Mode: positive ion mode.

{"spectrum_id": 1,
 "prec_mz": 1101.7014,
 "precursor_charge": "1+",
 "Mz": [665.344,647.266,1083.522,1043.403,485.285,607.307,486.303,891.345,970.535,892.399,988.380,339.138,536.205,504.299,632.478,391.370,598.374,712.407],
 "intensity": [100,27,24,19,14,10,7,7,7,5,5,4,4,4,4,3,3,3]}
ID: [M+H]+ of C60H92N8O11; a weak lead is Aureobasidin A, CCC(C)C1NC(=O)C2CCCN2C(=O)C(Cc2ccccc2)N(C)C(=O)C(Cc2ccccc2)NC(=O)C(C(C)C)N(C)C(=O)C(C(C)CC)OC(=O)C(C(C)(C)O)N(C)C(=O)C(CC(C)C)NC(=O)C(C(C)C)N(C)C1=O or something close to it. This scan alone may not settle the call. RT 193 s. CE 35.
Structure candidates for C60H92N8O11 [M+H]+, most likely first: Aureobasidin A, CCC(C)C1NC(=O)C2CCCN2C(=O)C(Cc2ccccc2)N(C)C(=O)C(Cc2ccccc2)NC(=O)C(C(C)C)N(C)C(=O)C(C(C)CC)OC(=O)C(C(C)(C)O)N(C)C(=O)C(CC(C)C)NC(=O)C(C(C)C)N(C)C1=O: 0.52 | CCC(C)C1OC(=O)C(C(C)(C)O)N(C)C(=O)C(CC(C)C)NC(=O)C(C(C)C)N(C)C(=O)C(CC(C)C)NC(=O)C2CCCN2C(=O)C(Cc2ccccc2)N(C)C(=O)C(Cc2ccccc2)NC(=O)C(C(C)C)N(C)C1=O: 0.09 | CCC(C)C1N=C(O)C2CCCN2C(=O)C(C(O)c2ccccc2)N(C)C(=O)C(Cc2ccccc2)N=C(O)C(C(C)C)N(C)C(=O)C(C(C)CC)OC(=O)C(C(C)C)N(C)C(=O)C(CC(C)C)N=C(O)C(C(C)C)N(C)C1=O: 0.05 | CCC(C)C1NC(=O)C2CCCN2C(=O)C(Cc2ccccc2)N(C)C(=O)C(Cc2ccccc2)NC(=O)C(C(C)C)N(C)C(=O)C(C(C)CC)OC(=O)C(C(O)CC)N(C)C(=O)C(CC(C)C)NC(=O)C(C(C)C)N(C)C1=O: 0.04 | CCC(C)C1NC(=O)C2CCCN2C(=O)C(Cc2ccccc2)N(C)C(=O)C(Cc2ccccc2)NC(=O)C(C(C)C)N(C)C(=O)C(C(C)CC)OC(=O)C(C(C)CO)N(C)C(=O)C(CC(C)C)NC(=O)C(C(C)C)N(C)C1=O: 0.03 | none of these: 0.27

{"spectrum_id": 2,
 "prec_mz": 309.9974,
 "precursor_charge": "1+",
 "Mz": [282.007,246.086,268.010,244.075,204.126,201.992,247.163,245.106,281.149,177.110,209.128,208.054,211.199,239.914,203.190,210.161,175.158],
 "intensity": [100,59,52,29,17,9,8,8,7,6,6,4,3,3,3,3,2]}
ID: Reads as inorganic or metal-containing ion. This scan alone may not settle the call. RT 187 s. CE 35.

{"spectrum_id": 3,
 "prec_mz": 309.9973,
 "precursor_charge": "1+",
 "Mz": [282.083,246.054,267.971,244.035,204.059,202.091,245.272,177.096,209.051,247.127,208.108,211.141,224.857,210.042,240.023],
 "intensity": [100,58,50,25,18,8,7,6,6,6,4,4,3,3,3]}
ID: Reads as inorganic or metal-containing ion. This scan alone may not settle the call. RT 188 s. CE 35.

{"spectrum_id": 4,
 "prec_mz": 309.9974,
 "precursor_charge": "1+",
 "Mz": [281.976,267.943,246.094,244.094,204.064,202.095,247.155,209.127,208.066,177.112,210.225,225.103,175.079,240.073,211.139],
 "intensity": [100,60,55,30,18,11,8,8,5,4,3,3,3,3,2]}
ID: Reads as inorganic or metal-containing ion. This scan alone may not settle the call. RT 185 s. CE 35.

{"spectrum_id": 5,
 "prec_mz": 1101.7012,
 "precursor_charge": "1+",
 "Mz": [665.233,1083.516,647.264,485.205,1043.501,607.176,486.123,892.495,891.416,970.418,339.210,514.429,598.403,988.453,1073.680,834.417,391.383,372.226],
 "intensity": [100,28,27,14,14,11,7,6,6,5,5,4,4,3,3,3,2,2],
 "label": ["C30H33N8O10+","","","","","C28H27N6O10+","","","","","","","","","","","",""]}
ID: [M+H]+ of C60H92N8O11; a weak lead is Aureobasidin A, CCC(C)C1NC(=O)C2CCCN2C(=O)C(Cc2ccccc2)N(C)C(=O)C(Cc2ccccc2)NC(=O)C(C(C)C)N(C)C(=O)C(C(C)CC)OC(=O)C(C(C)(C)O)N(C)C(=O)C(CC(C)C)NC(=O)C(C(C)C)N(C)C1=O or something close to it. This scan alone may not settle the call. RT 185 s. CE 35.
Structure candidates for C60H92N8O11 [M+H]+, most likely first: Aureobasidin A, CCC(C)C1NC(=O)C2CCCN2C(=O)C(Cc2ccccc2)N(C)C(=O)C(Cc2ccccc2)NC(=O)C(C(C)C)N(C)C(=O)C(C(C)CC)OC(=O)C(C(C)(C)O)N(C)C(=O)C(CC(C)C)NC(=O)C(C(C)C)N(C)C1=O: 0.52 | CCC(C)C1OC(=O)C(C(C)(C)O)N(C)C(=O)C(CC(C)C)NC(=O)C(C(C)C)N(C)C(=O)C(CC(C)C)NC(=O)C2CCCN2C(=O)C(Cc2ccccc2)N(C)C(=O)C(Cc2ccccc2)NC(=O)C(C(C)C)N(C)C1=O: 0.09 | CCC(C)C1N=C(O)C2CCCN2C(=O)C(C(O)c2ccccc2)N(C)C(=O)C(Cc2ccccc2)N=C(O)C(C(C)C)N(C)C(=O)C(C(C)CC)OC(=O)C(C(C)C)N(C)C(=O)C(CC(C)C)N=C(O)C(C(C)C)N(C)C1=O: 0.05 | CCC(C)C1NC(=O)C2CCCN2C(=O)C(Cc2ccccc2)N(C)C(=O)C(Cc2ccccc2)NC(=O)C(C(C)C)N(C)C(=O)C(C(C)CC)OC(=O)C(C(O)CC)N(C)C(=O)C(CC(C)C)NC(=O)C(C(C)C)N(C)C1=O: 0.04 | CCC(C)C1NC(=O)C2CCCN2C(=O)C(Cc2ccccc2)N(C)C(=O)C(Cc2ccccc2)NC(=O)C(C(C)C)N(C)C(=O)C(C(C)CC)OC(=O)C(C(C)CO)N(C)C(=O)C(CC(C)C)NC(=O)C(C(C)C)N(C)C1=O: 0.03 | none of these: 0.27

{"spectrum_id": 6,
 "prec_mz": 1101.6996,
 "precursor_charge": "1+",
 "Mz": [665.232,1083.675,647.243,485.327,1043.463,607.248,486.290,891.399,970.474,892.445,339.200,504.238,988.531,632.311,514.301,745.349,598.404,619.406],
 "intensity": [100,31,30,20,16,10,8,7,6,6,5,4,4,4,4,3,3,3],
 "label": ["C30H33N8O10+","C60H91N8O10+ (loss of H2O)","","","","","","","","","","","","","","","",""]}
ID: [M+H]+ of C60H92N8O11; a weak lead is Aureobasidin A, CCC(C)C1NC(=O)C2CCCN2C(=O)C(Cc2ccccc2)N(C)C(=O)C(Cc2ccccc2)NC(=O)C(C(C)C)N(C)C(=O)C(C(C)CC)OC(=O)C(C(C)(C)O)N(C)C(=O)C(CC(C)C)NC(=O)C(C(C)C)N(C)C1=O or something close to it. This scan alone may not settle the call. RT 192 s. CE 35.
Structure candidates for C60H92N8O11 [M+H]+, most likely first: Aureobasidin A, CCC(C)C1NC(=O)C2CCCN2C(=O)C(Cc2ccccc2)N(C)C(=O)C(Cc2ccccc2)NC(=O)C(C(C)C)N(C)C(=O)C(C(C)CC)OC(=O)C(C(C)(C)O)N(C)C(=O)C(CC(C)C)NC(=O)C(C(C)C)N(C)C1=O: 0.52 | CCC(C)C1OC(=O)C(C(C)(C)O)N(C)C(=O)C(CC(C)C)NC(=O)C(C(C)C)N(C)C(=O)C(CC(C)C)NC(=O)C2CCCN2C(=O)C(Cc2ccccc2)N(C)C(=O)C(Cc2ccccc2)NC(=O)C(C(C)C)N(C)C1=O: 0.09 | CCC(C)C1N=C(O)C2CCCN2C(=O)C(C(O)c2ccccc2)N(C)C(=O)C(Cc2ccccc2)N=C(O)C(C(C)C)N(C)C(=O)C(C(C)CC)OC(=O)C(C(C)C)N(C)C(=O)C(CC(C)C)N=C(O)C(C(C)C)N(C)C1=O: 0.05 | CCC(C)C1NC(=O)C2CCCN2C(=O)C(Cc2ccccc2)N(C)C(=O)C(Cc2ccccc2)NC(=O)C(C(C)C)N(C)C(=O)C(C(C)CC)OC(=O)C(C(O)CC)N(C)C(=O)C(CC(C)C)NC(=O)C(C(C)C)N(C)C1=O: 0.04 | CCC(C)C1NC(=O)C2CCCN2C(=O)C(Cc2ccccc2)N(C)C(=O)C(Cc2ccccc2)NC(=O)C(C(C)C)N(C)C(=O)C(C(C)CC)OC(=O)C(C(C)CO)N(C)C(=O)C(CC(C)C)NC(=O)C(C(C)C)N(C)C1=O: 0.03 | none of these: 0.27

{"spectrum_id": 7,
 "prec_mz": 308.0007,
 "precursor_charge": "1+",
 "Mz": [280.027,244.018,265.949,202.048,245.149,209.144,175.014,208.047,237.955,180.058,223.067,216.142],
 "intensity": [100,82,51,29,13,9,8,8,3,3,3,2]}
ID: Reads as inorganic or metal-containing ion. This scan alone may not settle the call. RT 189 s. CE 35.

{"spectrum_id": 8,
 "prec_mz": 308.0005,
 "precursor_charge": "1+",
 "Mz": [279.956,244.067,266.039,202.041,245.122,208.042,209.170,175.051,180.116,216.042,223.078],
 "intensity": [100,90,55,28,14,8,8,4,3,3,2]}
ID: Reads as inorganic or metal-containing ion. This scan alone may not settle the call. RT 191 s. CE 35.

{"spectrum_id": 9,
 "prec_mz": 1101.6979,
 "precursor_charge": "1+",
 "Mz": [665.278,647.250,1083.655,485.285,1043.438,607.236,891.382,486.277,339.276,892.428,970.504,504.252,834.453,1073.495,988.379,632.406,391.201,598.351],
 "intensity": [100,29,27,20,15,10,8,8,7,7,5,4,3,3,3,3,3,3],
 "label": ["C34H41N4O10+","","","","","","","","","","","","","","","","",""]}
ID: [M+H]+ of C60H92N8O11; a weak lead is Aureobasidin A, CCC(C)C1NC(=O)C2CCCN2C(=O)C(Cc2ccccc2)N(C)C(=O)C(Cc2ccccc2)NC(=O)C(C(C)C)N(C)C(=O)C(C(C)CC)OC(=O)C(C(C)(C)O)N(C)C(=O)C(CC(C)C)NC(=O)C(C(C)C)N(C)C1=O or something close to it. RT 184 s. CE 35.
Structure candidates for C60H92N8O11 [M+H]+, most likely first: Aureobasidin A, CCC(C)C1NC(=O)C2CCCN2C(=O)C(Cc2ccccc2)N(C)C(=O)C(Cc2ccccc2)NC(=O)C(C(C)C)N(C)C(=O)C(C(C)CC)OC(=O)C(C(C)(C)O)N(C)C(=O)C(CC(C)C)NC(=O)C(C(C)C)N(C)C1=O: 0.32 | none of these: 0.68

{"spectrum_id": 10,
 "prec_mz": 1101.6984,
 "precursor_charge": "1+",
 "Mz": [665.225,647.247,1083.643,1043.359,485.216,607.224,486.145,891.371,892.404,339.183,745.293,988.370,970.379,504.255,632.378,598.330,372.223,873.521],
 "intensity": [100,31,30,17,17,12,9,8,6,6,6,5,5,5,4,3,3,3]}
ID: [M+H]+ of C60H92N8O11; a weak lead is Aureobasidin A, CCC(C)C1NC(=O)C2CCCN2C(=O)C(Cc2ccccc2)N(C)C(=O)C(Cc2ccccc2)NC(=O)C(C(C)C)N(C)C(=O)C(C(C)CC)OC(=O)C(C(C)(C)O)N(C)C(=O)C(CC(C)C)NC(=O)C(C(C)C)N(C)C1=O or something close to it. This scan alone may not settle the call. RT 188 s. CE 35.
Structure candidates for C60H92N8O11 [M+H]+, most likely first: Aureobasidin A, CCC(C)C1NC(=O)C2CCCN2C(=O)C(Cc2ccccc2)N(C)C(=O)C(Cc2ccccc2)NC(=O)C(C(C)C)N(C)C(=O)C(C(C)CC)OC(=O)C(C(C)(C)O)N(C)C(=O)C(CC(C)C)NC(=O)C(C(C)C)N(C)C1=O: 0.52 | CCC(C)C1OC(=O)C(C(C)(C)O)N(C)C(=O)C(CC(C)C)NC(=O)C(C(C)C)N(C)C(=O)C(CC(C)C)NC(=O)C2CCCN2C(=O)C(Cc2ccccc2)N(C)C(=O)C(Cc2ccccc2)NC(=O)C(C(C)C)N(C)C1=O: 0.09 | CCC(C)C1N=C(O)C2CCCN2C(=O)C(C(O)c2ccccc2)N(C)C(=O)C(Cc2ccccc2)N=C(O)C(C(C)C)N(C)C(=O)C(C(C)CC)OC(=O)C(C(C)C)N(C)C(=O)C(CC(C)C)N=C(O)C(C(C)C)N(C)C1=O: 0.05 | CCC(C)C1NC(=O)C2CCCN2C(=O)C(Cc2ccccc2)N(C)C(=O)C(Cc2ccccc2)NC(=O)C(C(C)C)N(C)C(=O)C(C(C)CC)OC(=O)C(C(O)CC)N(C)C(=O)C(CC(C)C)NC(=O)C(C(C)C)N(C)C1=O: 0.04 | CCC(C)C1NC(=O)C2CCCN2C(=O)C(Cc2ccccc2)N(C)C(=O)C(Cc2ccccc2)NC(=O)C(C(C)C)N(C)C(=O)C(C(C)CC)OC(=O)C(C(C)CO)N(C)C(=O)C(CC(C)C)NC(=O)C(C(C)C)N(C)C1=O: 0.03 | none of these: 0.27

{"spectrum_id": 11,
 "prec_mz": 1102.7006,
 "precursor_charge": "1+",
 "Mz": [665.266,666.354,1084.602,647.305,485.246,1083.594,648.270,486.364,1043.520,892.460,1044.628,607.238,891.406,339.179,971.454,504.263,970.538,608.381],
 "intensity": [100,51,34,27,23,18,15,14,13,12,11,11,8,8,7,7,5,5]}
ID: [M+H]+ of C60H92N8O11; a weak lead is Aureobasidin A, CCC(C)C1NC(=O)C2CCCN2C(=O)C(Cc2ccccc2)N(C)C(=O)C(Cc2ccccc2)NC(=O)C(C(C)C)N(C)C(=O)C(C(C)CC)OC(=O)C(C(C)(C)O)N(C)C(=O)C(CC(C)C)NC(=O)C(C(C)C)N(C)C1=O or something close to it. What was isolated is the M+1 isotope of that ion. RT 189 s. CE 35.

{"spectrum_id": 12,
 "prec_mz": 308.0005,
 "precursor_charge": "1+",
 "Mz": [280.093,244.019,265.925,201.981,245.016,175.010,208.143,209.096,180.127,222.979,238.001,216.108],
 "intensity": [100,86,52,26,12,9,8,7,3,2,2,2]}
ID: Reads as inorganic or metal-containing ion. This scan alone may not settle the call. RT 186 s. CE 35.

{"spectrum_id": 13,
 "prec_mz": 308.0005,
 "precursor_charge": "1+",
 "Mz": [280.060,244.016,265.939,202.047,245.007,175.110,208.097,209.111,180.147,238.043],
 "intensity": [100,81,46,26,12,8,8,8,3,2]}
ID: Reads as inorganic or metal-containing ion. This scan alone may not settle the call. RT 185 s. CE 35.

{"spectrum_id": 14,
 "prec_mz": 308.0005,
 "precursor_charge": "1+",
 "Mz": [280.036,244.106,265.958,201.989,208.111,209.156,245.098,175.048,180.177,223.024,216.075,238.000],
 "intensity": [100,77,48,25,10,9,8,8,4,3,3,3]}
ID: Reads as inorganic or metal-containing ion. This scan alone may not settle the call. RT 193 s. CE 35.

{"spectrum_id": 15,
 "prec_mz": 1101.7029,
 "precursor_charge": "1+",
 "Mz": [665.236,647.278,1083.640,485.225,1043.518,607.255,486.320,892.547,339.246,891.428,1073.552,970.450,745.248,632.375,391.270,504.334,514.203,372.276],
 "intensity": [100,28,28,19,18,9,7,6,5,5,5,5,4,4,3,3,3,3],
 "label": ["C30H33N8O10+","","","","","","","","","","","","","","","","",""]}
ID: [M+H]+ of C60H92N8O11; a weak lead is Aureobasidin A, CCC(C)C1NC(=O)C2CCCN2C(=O)C(Cc2ccccc2)N(C)C(=O)C(Cc2ccccc2)NC(=O)C(C(C)C)N(C)C(=O)C(C(C)CC)OC(=O)C(C(C)(C)O)N(C)C(=O)C(CC(C)C)NC(=O)C(C(C)C)N(C)C1=O or something close to it. This scan alone may not settle the call. RT 190 s. CE 35.
Structure candidates for C60H92N8O11 [M+H]+, most likely first: Aureobasidin A, CCC(C)C1NC(=O)C2CCCN2C(=O)C(Cc2ccccc2)N(C)C(=O)C(Cc2ccccc2)NC(=O)C(C(C)C)N(C)C(=O)C(C(C)CC)OC(=O)C(C(C)(C)O)N(C)C(=O)C(CC(C)C)NC(=O)C(C(C)C)N(C)C1=O: 0.52 | CCC(C)C1OC(=O)C(C(C)(C)O)N(C)C(=O)C(CC(C)C)NC(=O)C(C(C)C)N(C)C(=O)C(CC(C)C)NC(=O)C2CCCN2C(=O)C(Cc2ccccc2)N(C)C(=O)C(Cc2ccccc2)NC(=O)C(C(C)C)N(C)C1=O: 0.09 | CCC(C)C1N=C(O)C2CCCN2C(=O)C(C(O)c2ccccc2)N(C)C(=O)C(Cc2ccccc2)N=C(O)C(C(C)C)N(C)C(=O)C(C(C)CC)OC(=O)C(C(C)C)N(C)C(=O)C(CC(C)C)N=C(O)C(C(C)C)N(C)C1=O: 0.05 | CCC(C)C1NC(=O)C2CCCN2C(=O)C(Cc2ccccc2)N(C)C(=O)C(Cc2ccccc2)NC(=O)C(C(C)C)N(C)C(=O)C(C(C)CC)OC(=O)C(C(O)CC)N(C)C(=O)C(CC(C)C)NC(=O)C(C(C)C)N(C)C1=O: 0.04 | CCC(C)C1NC(=O)C2CCCN2C(=O)C(Cc2ccccc2)N(C)C(=O)C(Cc2ccccc2)NC(=O)C(C(C)C)N(C)C(=O)C(C(C)CC)OC(=O)C(C(C)CO)N(C)C(=O)C(CC(C)C)NC(=O)C(C(C)C)N(C)C1=O: 0.03 | none of these: 0.27

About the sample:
Organism listed for the study: Brassica oleracea var. capitata
Mass spectrometer: LTQ-FT (Thermo Fisher Scientific)
Run details: cultivar: Kanpachi; tissue: leaf; organism: Brassica oleracea var. capitata
Study: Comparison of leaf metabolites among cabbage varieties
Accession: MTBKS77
